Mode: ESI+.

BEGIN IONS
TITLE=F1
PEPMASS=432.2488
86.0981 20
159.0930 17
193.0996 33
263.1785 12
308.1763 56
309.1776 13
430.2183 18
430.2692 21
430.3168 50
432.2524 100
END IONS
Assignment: Unknown. It comes off at 3.6 min.

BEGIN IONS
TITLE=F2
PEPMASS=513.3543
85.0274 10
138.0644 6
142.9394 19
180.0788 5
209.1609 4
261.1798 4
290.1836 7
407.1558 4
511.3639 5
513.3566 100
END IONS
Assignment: No annotation. It comes off at 11.6 min.

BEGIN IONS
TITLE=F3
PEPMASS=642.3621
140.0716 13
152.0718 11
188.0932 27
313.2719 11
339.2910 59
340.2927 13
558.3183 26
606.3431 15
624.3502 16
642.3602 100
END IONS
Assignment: Neutral losses: H2O to 624.3502, 2 H2O to 606.3431. Fragments with one fitting formula: 152.0718 C8H10NO2+. It comes off at 7.5 min.

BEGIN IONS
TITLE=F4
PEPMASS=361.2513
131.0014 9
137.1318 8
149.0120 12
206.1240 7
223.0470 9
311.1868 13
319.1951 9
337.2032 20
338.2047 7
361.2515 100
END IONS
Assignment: Unassigned. It comes off at 9.0 min.

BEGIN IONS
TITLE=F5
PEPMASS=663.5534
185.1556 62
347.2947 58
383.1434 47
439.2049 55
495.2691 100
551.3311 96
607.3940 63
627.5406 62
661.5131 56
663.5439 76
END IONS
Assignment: Unassigned. It comes off at 12.2 min.

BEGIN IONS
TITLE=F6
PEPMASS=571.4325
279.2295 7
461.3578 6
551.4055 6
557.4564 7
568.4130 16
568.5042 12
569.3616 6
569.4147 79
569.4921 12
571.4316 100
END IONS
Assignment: Formula candidates: C31H59N2O7+ (56% of fragment height). It comes off at 11.3 min.

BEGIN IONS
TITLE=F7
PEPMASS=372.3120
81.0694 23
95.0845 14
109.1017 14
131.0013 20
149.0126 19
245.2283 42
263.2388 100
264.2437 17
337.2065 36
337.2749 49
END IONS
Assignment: C21H42NO4+; most likely C21H38O4 as [M+NH4]+. No structure assigned. It comes off at 9.0 min.
Fragment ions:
  81.0694 = C6H9+
  109.1017 = C8H13+
  245.2283 = C18H29+
  263.2388 = C18H31O+
  337.2749 = C21H37O3+

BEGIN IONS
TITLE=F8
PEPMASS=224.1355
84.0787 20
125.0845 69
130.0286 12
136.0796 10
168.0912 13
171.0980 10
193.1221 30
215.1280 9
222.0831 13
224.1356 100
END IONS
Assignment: No confident match or formula. It comes off at 2.5 min.

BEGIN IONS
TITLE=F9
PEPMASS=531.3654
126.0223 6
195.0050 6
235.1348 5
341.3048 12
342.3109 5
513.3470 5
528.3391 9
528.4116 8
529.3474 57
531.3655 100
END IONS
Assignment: Formula candidates: C27H51N2O8+ (78% of fragment height). It comes off at 8.9 min.

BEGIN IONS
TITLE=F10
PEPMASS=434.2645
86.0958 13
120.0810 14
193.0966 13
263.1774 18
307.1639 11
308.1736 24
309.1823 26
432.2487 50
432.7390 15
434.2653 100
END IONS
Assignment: Fragments with one fitting formula: 120.0810 C8H10N+, 86.0958 C5H12N+. Possible markers: 120.0810 (phenylalanine immonium), 86.0958 (leucine or isoleucine immonium). Formula candidates: C23H36N3O5+ (80% of fragment height). It comes off at 3.8 min.

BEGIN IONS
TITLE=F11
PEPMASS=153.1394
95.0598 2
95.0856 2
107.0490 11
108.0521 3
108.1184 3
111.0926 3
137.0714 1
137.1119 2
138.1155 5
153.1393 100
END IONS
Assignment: Best ion formula, uncertain: C9H17N2+. It comes off at 2.1 min.

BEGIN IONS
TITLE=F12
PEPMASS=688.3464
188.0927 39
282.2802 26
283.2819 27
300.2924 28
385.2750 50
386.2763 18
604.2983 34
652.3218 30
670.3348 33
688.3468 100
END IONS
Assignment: Neutral losses: H2O to 670.3348. It comes off at 7.0 min.

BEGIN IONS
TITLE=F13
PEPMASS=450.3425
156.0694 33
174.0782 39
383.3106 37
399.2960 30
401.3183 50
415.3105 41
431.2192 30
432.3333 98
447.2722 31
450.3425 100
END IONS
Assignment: Neutral losses: H2O to 432.3333. It comes off at 6.5 min.

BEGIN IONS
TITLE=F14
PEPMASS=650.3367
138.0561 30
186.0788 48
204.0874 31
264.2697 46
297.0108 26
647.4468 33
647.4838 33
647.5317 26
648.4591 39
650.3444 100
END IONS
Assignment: Fragments with one fitting formula: 138.0561 C7H8NO2+. It comes off at 11.0 min.

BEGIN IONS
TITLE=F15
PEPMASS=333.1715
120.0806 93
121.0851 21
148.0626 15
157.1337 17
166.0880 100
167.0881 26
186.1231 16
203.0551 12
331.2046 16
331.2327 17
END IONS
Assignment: Fragments with one fitting formula: 166.0880 C9H12NO2+. It comes off at 0.7 min.

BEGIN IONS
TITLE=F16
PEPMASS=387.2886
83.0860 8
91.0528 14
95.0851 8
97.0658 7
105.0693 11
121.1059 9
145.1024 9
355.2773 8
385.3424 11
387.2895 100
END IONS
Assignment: Best ion formula, uncertain: C25H39O3+. A better scan would help confirm this. It comes off at 9.2 min.

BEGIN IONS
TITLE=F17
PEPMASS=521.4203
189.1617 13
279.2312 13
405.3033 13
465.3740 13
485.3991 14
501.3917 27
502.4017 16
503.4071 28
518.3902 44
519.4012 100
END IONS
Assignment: Best ion formula, uncertain: C32H57O5+. It comes off at 10.9 min.

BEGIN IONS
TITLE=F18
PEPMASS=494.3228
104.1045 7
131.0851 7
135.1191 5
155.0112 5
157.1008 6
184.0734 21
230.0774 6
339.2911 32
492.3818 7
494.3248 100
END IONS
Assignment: A weak lead: LPC 16:1, C24H48NO7P, [M+H]+. It comes off at 7.8 min.
Fragment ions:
  131.0851 = C10H11+
  155.0112 = C3H8O5P+
  157.1008 = C12H13+
  184.0734 = C5H15NO4P+
  339.2911 = C21H39O3+
  494.3248 = C24H49NO7P+ (precursor)

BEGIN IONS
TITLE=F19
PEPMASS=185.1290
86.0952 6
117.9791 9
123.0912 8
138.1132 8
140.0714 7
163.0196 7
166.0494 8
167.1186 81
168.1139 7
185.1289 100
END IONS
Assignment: C9H17N2O2+; most likely C9H16N2O2 as [M+H]+. No structure assigned. It comes off at 0.7 min.
Fragment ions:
  123.0912 = C7H11N2+
  140.0714 = C7H10NO2+
  167.1186 = C9H15N2O+
  185.1289 = C9H17N2O2+ (precursor)

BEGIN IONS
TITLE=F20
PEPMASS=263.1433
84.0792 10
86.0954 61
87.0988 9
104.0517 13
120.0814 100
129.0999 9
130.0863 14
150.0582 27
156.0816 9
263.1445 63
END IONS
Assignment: Tentatively Leu-met, CSCCC(NC(=O)C(N)CC(C)C)C(=O)O or a related isomer (C11H22N2O3S, [M+H]+). Likely class: Carboxylic acids and derivatives. A better scan would help confirm this. It comes off at 2.0 min.
Fragment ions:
  120.0814 = C8H10N+
  130.0863 = C6H12NO2+
  150.0582 = C5H12NO2S+
  263.1445 = C11H23N2O3S+ (precursor)
Chance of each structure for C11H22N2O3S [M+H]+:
  0.07 H-Ile-Met-OH, CCC(C)C(N)C(=O)NC(CCSC)C(=O)O
  0.03 Leu-met, CSCCC(NC(=O)C(N)CC(C)C)C(=O)O
  0.90 something else

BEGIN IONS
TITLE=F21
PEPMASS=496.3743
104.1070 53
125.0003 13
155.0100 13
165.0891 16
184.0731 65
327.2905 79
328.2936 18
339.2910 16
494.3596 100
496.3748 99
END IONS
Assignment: Best ion formula, uncertain: C25H55NO6P+. A better scan would help confirm this. It comes off at 8.2 min.
Fragment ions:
  104.1070 = C5H14NO+
  125.0003 = C2H6O4P+
  155.0100 = C3H8O5P+
  184.0731 = C5H15NO4P+
  327.2905 = C20H39O3+
  496.3748 = C25H55NO6P+ (precursor)

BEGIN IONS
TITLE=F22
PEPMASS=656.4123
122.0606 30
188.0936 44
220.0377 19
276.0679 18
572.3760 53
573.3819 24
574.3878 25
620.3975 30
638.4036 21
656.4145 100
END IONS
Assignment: Neutral losses: H2O to 638.4036. It comes off at 9.2 min.

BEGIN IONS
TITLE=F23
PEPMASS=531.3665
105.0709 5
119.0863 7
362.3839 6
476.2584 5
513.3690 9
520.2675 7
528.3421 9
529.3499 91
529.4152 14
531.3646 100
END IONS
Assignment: Best ion formula, uncertain: C30H52NaO6+. It comes off at 10.2 min.

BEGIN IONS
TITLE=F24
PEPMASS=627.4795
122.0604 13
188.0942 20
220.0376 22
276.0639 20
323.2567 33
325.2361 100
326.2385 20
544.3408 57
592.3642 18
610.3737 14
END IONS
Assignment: Best ion formula, uncertain: C34H68NaO8+. A better scan would help confirm this. It comes off at 8.5 min.

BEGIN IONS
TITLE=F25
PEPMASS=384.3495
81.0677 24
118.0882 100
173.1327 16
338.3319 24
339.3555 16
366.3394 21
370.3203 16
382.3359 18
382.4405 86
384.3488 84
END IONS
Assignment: C23H46NO3+; most likely C23H45NO3 as [M+H]+. No structure assigned. Some main peaks are unassigned, so the spectrum may be mixed. It comes off at 10.8 min.

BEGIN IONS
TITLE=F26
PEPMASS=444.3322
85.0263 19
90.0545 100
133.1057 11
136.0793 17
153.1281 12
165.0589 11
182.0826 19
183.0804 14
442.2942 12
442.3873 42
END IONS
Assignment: Fragments with one fitting formula: 90.0545 C3H8NO2+. It comes off at 9.3 min.

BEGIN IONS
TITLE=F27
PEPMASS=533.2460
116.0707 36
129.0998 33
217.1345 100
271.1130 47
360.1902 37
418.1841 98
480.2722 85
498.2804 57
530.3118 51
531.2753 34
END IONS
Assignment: Fragments with one fitting formula: 116.0707 C5H10NO2+. It comes off at 4.0 min.

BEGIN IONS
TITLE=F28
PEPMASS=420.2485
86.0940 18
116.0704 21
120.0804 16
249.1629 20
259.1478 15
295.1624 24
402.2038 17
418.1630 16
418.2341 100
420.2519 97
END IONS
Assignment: Fragments with one fitting formula: 116.0704 C5H10NO2+. It comes off at 3.5 min.

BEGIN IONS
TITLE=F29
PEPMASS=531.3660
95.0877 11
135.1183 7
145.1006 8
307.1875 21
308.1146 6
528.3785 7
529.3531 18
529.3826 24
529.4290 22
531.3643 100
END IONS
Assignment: Best ion formula, uncertain: C30H52NaO6+. A better scan would help confirm this. It comes off at 10.8 min.

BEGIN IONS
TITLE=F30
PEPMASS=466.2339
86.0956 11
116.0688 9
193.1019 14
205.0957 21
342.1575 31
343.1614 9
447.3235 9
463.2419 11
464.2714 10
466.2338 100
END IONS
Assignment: Fragments with one fitting formula: 86.0956 C5H12N+. Possible markers: 86.0956 (leucine or isoleucine immonium). It comes off at 3.9 min.

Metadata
Sample origin: Mus musculus
Instrument: maXis
Preparation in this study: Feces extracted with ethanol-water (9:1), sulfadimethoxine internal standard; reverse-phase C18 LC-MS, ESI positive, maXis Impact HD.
Sample metadata: health: NASH, HCC, CD8KO; extract: ethanol-water (9:1); time: 11 months; genotype: Cd8a knockout; strain: C57Bl/6; material: feces; method: reverse phase C18, ESI positive, maXis Impact HD; antibiotics: none; treatment: high-fat diet
Title: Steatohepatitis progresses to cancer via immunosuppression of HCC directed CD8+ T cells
